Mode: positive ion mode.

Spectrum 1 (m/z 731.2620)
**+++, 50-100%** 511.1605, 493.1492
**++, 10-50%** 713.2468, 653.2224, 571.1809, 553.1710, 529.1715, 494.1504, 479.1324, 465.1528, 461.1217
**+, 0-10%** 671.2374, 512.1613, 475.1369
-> Tentative composition C36H43O16+. Estimated probability 0.51. RT 136 s.
Peak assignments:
- 479.1324 C26H23O9+
- 493.1492 C27H25O9+
- 511.1605 C27H27O10+
- 529.1715 C27H29O11+
- 553.1710 C29H29O11+ (loss of C7H14O5)
- 571.1809 C29H31O12+ (loss of C7H12O4)
- 653.2224 C34H37O13+ (loss of C2H6O3)

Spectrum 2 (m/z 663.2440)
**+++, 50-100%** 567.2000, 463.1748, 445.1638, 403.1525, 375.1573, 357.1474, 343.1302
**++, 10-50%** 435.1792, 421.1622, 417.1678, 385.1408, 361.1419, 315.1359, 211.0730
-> Tentative composition C32H36ClN8O6+. Estimated probability 0.58. RT 446 s.
Peak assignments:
- 357.1474 C19H22ClN4O+
- 403.1525 C20H24ClN4O3+
- 421.1622 C21H21N6O4+
- 567.2000 C29H32ClN4O6+ (loss of C3H4N4)

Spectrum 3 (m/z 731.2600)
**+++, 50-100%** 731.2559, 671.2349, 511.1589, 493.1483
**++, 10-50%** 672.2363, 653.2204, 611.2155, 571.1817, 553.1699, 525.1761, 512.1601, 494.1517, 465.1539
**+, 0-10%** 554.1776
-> Tentative composition C36H43O16+. Estimated probability 0.51. RT 77 s.
Peak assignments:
- 465.1539 C26H25O8+
- 493.1483 C27H25O9+
- 511.1589 C27H27O10+
- 525.1761 C28H29O10+
- 553.1699 C29H29O11+ (loss of C7H14O5)
- 571.1817 C29H31O12+ (loss of C7H12O4)
- 671.2349 C34H39O14+ (loss of C2H4O2)
- 731.2559 precursor

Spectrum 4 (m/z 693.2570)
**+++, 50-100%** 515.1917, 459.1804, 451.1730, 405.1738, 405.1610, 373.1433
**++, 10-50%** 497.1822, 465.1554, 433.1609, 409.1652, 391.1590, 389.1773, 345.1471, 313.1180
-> Tentative composition C35H42NaO13+. Another ion of the same compound would help confirm this. Estimated probability 0.85. RT 129 s.
Peak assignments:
- 345.1471 C21H22NaO3+
- 373.1433 C24H21O4+
- 389.1773 C16H30NaO9+
- 391.1590 C17H27O10+
- 405.1610 C14H29O13+
- 405.1738 C16H30NaO10+
- 409.1652 C24H25O6+
- 433.1609 C24H26NaO6+
- 451.1730 C24H28NaO7+
- 459.1804 C28H27O6+
- 465.1554 C26H25O8+
- 515.1917 C27H31O10+ (loss of C8H11NaO3)

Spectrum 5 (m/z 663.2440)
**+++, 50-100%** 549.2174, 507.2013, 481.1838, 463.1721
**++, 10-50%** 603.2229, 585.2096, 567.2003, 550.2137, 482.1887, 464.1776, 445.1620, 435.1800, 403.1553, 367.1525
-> Tentative composition C36H39O12+. RT 407 s.

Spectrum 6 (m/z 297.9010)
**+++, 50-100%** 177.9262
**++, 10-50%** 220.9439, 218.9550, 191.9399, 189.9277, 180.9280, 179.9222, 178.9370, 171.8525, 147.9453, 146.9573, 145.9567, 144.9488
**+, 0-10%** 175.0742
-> Reads as inorganic or metal-containing ion. Estimated probability 0.65. RT 202 s.

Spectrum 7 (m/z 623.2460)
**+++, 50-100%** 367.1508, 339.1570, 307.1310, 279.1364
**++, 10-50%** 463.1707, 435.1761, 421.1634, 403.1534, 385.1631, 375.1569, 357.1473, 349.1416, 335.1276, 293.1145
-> Tentative composition C32H40NaO11+. Estimated probability 0.51. RT 442 s.
Peak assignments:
- 279.1364 C17H20NaO2+
- 293.1145 C17H18NaO3+
- 307.1310 C18H20NaO3+
- 335.1276 C21H19O4+
- 339.1570 C19H24NaO4+
- 349.1416 C20H22NaO4+
- 367.1508 C20H24NaO5+
- 375.1569 C22H24NaO4+
- 385.1631 C20H26NaO6+
- 403.1534 C25H23O5+

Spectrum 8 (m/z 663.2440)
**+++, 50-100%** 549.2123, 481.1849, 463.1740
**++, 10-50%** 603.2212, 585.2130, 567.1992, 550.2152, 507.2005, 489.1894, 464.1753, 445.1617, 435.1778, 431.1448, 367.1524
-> Tentative composition C36H39O12+. Estimated probability 0.78. RT 403 s.
Peak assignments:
- 463.1740 C27H27O7+
- 481.1849 C27H29O8+ (loss of C9H10O4)
- 489.1894 C29H29O7+ (loss of C7H10O5)
- 507.2005 C29H31O8+ (loss of C7H8O4)
- 549.2123 C31H33O9+ (loss of C5H6O3)
- 585.2130 C34H33O9+ (loss of C2H6O3)
- 603.2212 C34H35O10+ (loss of C2H4O2)

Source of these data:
Source: Swietenia macrophylla
MS platform: Xevo G2-S QTof
Study design: Molecular networking of a Swietenia macrophylla leaf extract was used to find new phragmalin-type limonoids, using twelve isolated limonoids as standards.
Extract: dichloromethane extract, C18 SPE cleaned
Material: leaves
Method: UPLC Xevo G2-S QTof, ESI positive, DDA, BEH C18
Dataset: Propagating annotations of molecular networks using isolated standard: The case study of the Swietenia macrophylla
